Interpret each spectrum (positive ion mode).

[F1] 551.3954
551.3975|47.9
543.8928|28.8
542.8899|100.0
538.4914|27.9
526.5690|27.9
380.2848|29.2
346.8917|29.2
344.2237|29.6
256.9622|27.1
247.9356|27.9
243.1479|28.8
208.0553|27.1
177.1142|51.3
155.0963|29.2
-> No confident formula. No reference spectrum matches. It comes off at 404 s.

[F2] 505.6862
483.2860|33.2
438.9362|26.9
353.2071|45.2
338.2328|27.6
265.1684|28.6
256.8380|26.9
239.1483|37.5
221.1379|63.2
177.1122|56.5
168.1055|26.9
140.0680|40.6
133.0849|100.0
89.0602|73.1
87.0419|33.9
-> Low-mass fragments fit 89.0602 C4H9O2+. No confident formula. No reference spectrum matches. It comes off at 395 s.

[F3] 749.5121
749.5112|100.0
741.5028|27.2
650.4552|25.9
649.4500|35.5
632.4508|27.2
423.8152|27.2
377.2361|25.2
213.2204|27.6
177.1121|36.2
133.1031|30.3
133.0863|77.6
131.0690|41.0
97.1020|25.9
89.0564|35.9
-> Low-mass fragments fit 97.1020 C7H13+. No confident formula. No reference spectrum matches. It comes off at 396 s.

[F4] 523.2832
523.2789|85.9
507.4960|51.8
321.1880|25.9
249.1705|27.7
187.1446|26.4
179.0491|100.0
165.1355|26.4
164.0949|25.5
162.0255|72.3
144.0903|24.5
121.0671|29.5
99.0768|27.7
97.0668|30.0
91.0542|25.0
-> Low-mass fragments fit 91.0542 C7H7+. No confident formula. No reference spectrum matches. It comes off at 277 s.

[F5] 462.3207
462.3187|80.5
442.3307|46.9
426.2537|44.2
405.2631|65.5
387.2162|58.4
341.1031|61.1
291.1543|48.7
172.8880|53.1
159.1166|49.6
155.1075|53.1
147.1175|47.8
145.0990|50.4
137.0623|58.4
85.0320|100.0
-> Low-mass fragments fit 159.1166 C12H15+, 155.1075 C9H15O2+, 147.1175 C11H15+. No confident formula. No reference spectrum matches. It comes off at 308 s.

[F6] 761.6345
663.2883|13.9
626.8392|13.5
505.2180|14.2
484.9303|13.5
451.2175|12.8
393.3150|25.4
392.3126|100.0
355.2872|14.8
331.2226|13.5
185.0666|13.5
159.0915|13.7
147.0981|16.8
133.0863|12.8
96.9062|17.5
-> Ion formula probably C44H86N2NaO6+. This ion alone may not settle the call. It comes off at 424 s.

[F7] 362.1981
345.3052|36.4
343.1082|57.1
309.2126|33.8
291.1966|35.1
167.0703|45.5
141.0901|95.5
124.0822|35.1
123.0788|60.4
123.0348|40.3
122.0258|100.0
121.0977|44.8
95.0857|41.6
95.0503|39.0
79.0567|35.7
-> Low-mass fragments fit 95.0857 C7H11+, 95.0503 C6H7O+. No confident formula. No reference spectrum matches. It comes off at 214 s.

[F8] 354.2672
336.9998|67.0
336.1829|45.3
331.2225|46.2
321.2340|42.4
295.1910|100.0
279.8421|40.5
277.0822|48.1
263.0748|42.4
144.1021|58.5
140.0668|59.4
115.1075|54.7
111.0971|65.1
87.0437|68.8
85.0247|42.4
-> Ion formula probably C20H36NO4+. This scan alone may not settle the call. Much of the strong signal is not assigned to this ion. It comes off at 296 s.

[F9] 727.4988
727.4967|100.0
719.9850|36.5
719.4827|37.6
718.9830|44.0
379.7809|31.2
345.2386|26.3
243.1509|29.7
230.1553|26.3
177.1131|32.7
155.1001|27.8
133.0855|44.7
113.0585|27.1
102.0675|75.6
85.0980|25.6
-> No confident formula. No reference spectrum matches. It comes off at 398 s.

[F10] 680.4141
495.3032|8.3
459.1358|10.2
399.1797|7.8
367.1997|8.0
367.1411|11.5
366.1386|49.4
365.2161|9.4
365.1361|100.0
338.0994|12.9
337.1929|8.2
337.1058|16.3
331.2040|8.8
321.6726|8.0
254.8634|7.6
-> Tentative formulas, best first: C33H63NO11P+ 0.10. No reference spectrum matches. It comes off at 370 s.

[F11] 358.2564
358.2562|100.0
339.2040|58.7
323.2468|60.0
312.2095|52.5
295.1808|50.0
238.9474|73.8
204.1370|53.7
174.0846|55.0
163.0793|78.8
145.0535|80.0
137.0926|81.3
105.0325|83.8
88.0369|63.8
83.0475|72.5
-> Ion formula probably C19H36NO5+. This spectrum alone may not be enough to confirm it. Much of the strong signal is not assigned to this ion. It comes off at 279 s.

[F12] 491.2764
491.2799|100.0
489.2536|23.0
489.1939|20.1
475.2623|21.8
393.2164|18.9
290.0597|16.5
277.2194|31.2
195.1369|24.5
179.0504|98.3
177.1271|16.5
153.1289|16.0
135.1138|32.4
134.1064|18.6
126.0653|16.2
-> No confident formula. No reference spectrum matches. It comes off at 237 s.

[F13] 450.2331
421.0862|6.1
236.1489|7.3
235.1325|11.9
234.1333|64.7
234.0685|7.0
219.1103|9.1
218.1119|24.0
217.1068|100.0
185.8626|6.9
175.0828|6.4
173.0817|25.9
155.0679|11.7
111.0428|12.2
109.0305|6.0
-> Tentatively Lactone G (AA-DEG), O=C1CCCCC(=O)OCCOCCO1 (C10H16O5, [2M+NH4]+). This ion alone may not settle the call. Confidence 0.58. It comes off at 172 s.
Annotated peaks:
236.1489: C10H22NO5+
235.1325: C14H19O3+
234.1333: C10H20NO5+
217.1068: C10H17O5+
173.0817: C8H13O4+
111.0428: C6H7O2+

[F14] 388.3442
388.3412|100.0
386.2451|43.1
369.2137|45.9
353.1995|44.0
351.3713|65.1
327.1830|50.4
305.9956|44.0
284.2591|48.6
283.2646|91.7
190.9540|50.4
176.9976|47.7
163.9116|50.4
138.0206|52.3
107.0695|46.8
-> Ion formula probably C22H46NO4+. This scan alone may not settle the call. Much of the strong signal is not assigned to this ion. It comes off at 376 s.

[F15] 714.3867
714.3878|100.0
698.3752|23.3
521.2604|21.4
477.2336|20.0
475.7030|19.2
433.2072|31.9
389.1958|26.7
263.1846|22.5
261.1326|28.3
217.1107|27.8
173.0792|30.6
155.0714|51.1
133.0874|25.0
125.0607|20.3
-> Low-mass fragments fit 125.0607 C7H9O2+. No confident formula. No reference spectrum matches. It comes off at 270 s.

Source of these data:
Sample origin: Homo sapiens
Mass spectrometer: maXis
Sample: clinical group: healthy; time: week 8; material: skin swab, Armpit; method: C18 positive ESI, maXis Q-TOF; treatment: personal products resumed
Data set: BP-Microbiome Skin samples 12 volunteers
